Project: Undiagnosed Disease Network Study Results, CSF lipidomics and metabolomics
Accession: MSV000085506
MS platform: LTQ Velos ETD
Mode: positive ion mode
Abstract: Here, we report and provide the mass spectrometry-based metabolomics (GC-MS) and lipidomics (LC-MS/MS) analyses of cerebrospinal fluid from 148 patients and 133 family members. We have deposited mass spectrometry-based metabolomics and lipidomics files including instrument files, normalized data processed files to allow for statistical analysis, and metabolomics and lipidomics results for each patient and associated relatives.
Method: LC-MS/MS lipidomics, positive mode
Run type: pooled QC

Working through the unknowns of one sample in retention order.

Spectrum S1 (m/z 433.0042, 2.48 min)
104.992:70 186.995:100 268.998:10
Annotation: Probably not a sample metabolite as such: salt cluster ion, C10H15O10Na6+.

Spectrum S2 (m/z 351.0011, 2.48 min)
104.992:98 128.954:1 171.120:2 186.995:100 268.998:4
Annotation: Probably not a sample metabolite as such: salt cluster ion, C8H12O8Na5+.

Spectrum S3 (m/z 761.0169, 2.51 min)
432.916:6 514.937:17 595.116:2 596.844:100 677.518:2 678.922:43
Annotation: Probably not a sample metabolite as such: salt cluster ion, C18H27O18Na10+. A better scan would help confirm this.

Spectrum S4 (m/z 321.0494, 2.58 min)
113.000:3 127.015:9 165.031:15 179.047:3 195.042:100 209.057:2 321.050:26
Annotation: Tentative formulas, best first: C8H19O9P2+ (100% of fragment height).

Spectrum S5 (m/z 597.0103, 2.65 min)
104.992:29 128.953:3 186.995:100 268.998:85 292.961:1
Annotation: Probably not a sample metabolite as such: salt cluster ion, C14H21O14Na8+.

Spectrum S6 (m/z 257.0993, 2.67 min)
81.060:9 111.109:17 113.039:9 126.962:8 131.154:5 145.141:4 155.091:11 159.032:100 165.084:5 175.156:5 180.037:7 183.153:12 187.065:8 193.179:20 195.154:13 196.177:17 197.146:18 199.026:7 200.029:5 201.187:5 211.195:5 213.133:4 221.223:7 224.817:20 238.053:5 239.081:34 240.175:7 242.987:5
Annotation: By mass alone: 113.039 C9H5+.

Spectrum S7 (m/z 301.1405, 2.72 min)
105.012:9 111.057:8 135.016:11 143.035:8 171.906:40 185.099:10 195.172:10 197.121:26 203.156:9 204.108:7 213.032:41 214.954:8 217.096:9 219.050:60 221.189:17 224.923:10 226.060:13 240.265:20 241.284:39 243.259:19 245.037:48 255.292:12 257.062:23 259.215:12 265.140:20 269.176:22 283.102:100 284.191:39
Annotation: Ion formula C16H22NaO4+; adduct and structure open. A better scan would help confirm this.

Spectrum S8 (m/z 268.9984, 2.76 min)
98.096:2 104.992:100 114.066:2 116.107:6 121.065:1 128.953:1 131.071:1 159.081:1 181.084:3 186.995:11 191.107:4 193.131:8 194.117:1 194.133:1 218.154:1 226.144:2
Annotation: Probably not a sample metabolite as such: salt cluster ion, C6H9O6Na4+.

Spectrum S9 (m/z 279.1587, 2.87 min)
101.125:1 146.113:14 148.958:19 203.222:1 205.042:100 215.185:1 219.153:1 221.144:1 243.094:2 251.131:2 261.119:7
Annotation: Ion formula C16H23O4+; adduct and structure open. A better scan would help confirm this. Much of the strong signal is not assigned to this ion.

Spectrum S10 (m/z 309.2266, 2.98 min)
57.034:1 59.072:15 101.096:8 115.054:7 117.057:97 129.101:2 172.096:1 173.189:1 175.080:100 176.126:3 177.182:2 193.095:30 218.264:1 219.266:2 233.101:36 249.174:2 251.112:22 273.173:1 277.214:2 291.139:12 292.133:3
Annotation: Ion formula C15H33O6+; adduct and structure open. A better scan would help confirm this. Much of the strong signal is not assigned to this ion.

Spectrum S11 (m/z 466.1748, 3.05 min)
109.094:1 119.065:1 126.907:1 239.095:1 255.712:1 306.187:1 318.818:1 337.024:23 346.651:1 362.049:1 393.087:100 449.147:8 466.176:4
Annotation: No annotation.

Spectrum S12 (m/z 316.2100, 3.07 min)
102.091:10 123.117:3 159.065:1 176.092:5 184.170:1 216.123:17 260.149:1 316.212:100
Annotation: Tentatively COC(=O)CCC(=O)OCCN1C(C)(C)CC(O)CC1(C)C (C16H29NO5, [M+H]+).
Assigned peaks: 102.091 C5H12NO+ | 123.117 C9H15+ | 159.065 C7H11O4+ | 176.092 C7H14NO4+ | 184.170 C11H22NO+ | 216.123 C10H18NO4+ | 260.149 C12H22NO5+ (loss of C4H8) | 316.212 precursor
Structure candidates for C16H29NO5 [M+H]+, most likely first: COC(=O)CCC(=O)OCCN1C(C)(C)CC(O)CC1(C)C, p=0.63 | C=C(CC(=O)OC)OOCCN1C(C)(C)CC(O)CC1(C)C, p=0.06 | COC(=O)CCC(=O)OCCN1C(C)(C)CCC(O)C1(C)C, p=0.03 | none of these, p=0.28

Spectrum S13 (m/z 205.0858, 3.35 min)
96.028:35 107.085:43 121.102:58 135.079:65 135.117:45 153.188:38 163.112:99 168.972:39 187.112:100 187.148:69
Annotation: Tentative composition C12H13O3+. A better scan would help confirm this.

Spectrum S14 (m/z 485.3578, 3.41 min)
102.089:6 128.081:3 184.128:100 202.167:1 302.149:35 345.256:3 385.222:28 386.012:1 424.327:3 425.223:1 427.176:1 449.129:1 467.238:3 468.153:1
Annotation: Ion formula C26H49N2O6+; adduct and structure open. A better scan would help confirm this. Much of the strong signal is not assigned to this ion.

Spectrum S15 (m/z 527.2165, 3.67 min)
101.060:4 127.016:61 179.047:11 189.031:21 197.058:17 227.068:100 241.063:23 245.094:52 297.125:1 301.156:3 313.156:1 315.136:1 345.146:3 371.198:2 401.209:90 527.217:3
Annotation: C22H41O10P2+; most likely C22H40O10P2 as [M+H]+. No structure assigned.
Assigned peaks: 127.016 C2H8O4P+ | 179.047 C6H12O4P+ | 189.031 C7H10O4P+ | 197.058 C6H14O5P+ | 227.068 C7H16O6P+ | 241.063 C11H14O4P+ | 245.094 C11H18O4P+ | 401.209 C20H34O6P+ | 527.217 precursor
Structure candidates for C22H40O10P2 [M+H]+, most likely first: COP(=O)(OC)OCC(CO)(CO)COP(=O)(OC)Oc1ccc(C(C)(C)C)cc1C(C)(C)C (in silico), p=0.14 | none of these, p=0.86

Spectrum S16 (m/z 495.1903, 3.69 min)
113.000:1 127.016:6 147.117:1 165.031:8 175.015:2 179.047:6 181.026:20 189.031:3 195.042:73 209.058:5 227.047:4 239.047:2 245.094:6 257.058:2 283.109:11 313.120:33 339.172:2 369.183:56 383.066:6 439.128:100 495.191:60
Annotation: Neutral losses: C4H8 to 439.128. Tentative formulas, best first: C21H37O9P2+ (100% of fragment height).

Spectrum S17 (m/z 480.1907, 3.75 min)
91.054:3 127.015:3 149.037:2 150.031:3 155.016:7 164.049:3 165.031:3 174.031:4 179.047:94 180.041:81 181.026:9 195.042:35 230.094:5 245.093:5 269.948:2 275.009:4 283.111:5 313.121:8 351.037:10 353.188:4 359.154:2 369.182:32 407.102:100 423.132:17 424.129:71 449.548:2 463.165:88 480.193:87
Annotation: Neutral losses: NH3 to 463.165, C4H8 to 424.129.

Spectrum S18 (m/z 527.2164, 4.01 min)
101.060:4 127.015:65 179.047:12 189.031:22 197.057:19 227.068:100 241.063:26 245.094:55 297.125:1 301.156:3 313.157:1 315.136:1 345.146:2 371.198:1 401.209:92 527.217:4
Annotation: C22H41O10P2+; most likely C22H40O10P2 as [M+H]+. No structure assigned.
Assigned peaks: 127.015 C2H8O4P+ | 179.047 C6H12O4P+ | 189.031 C7H10O4P+ | 197.057 C6H14O5P+ | 227.068 C7H16O6P+ | 241.063 C11H14O4P+ | 245.094 C11H18O4P+ | 401.209 C20H34O6P+ | 527.217 precursor
Structure candidates for C22H40O10P2 [M+H]+, most likely first: COP(=O)(OC)OCC(CO)(CO)COP(=O)(OC)Oc1ccc(C(C)(C)C)cc1C(C)(C)C (in silico), p=0.14 | none of these, p=0.86

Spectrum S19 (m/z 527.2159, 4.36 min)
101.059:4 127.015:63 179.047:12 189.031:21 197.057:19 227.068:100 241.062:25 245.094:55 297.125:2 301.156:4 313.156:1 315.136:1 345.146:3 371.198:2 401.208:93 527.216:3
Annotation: C22H41O10P2+; most likely C22H40O10P2 as [M+H]+. No structure assigned.
Assigned peaks: 127.015 C2H8O4P+ | 179.047 C6H12O4P+ | 189.031 C7H10O4P+ | 197.057 C6H14O5P+ | 227.068 C7H16O6P+ | 241.062 C11H14O4P+ | 245.094 C11H18O4P+ | 401.208 C20H34O6P+ | 527.216 precursor
Structure candidates for C22H40O10P2 [M+H]+, most likely first: COP(=O)(OC)OCC(CO)(CO)COP(=O)(OC)Oc1ccc(C(C)(C)C)cc1C(C)(C)C (in silico), p=0.14 | none of these, p=0.86
